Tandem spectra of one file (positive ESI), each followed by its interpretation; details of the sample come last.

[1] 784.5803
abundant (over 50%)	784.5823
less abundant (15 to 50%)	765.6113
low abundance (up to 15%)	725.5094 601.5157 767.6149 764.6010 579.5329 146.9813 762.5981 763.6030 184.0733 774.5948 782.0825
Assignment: Ion formula probably C42H84NNaO8P+. RT 7.1 min.

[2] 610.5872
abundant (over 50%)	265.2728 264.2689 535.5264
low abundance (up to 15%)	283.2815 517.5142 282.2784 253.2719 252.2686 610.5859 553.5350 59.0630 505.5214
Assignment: Reads as inorganic or metal-containing ion. A better scan would help confirm this. Estimated probability 0.78. RT 7.1 min.

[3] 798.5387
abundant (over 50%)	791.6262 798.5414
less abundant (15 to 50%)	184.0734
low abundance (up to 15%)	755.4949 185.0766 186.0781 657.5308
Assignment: Ion formula C45H78NNaO7P+; adduct and structure open. Another ion of the same compound would help confirm this. Much of the strong signal is not assigned to this ion. RT 7.1 min.

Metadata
Sample origin: Mus musculus
Sample metadata: genotype: wild type; material: retinal tissue; time: 1 year old
Study: Metabolomics Workbench ST000682 - GNPS - Retinal tissue knockout to study efflux of cholesterol (AGCA1/G1 double KO - TY and LysM cre) - part II
Repository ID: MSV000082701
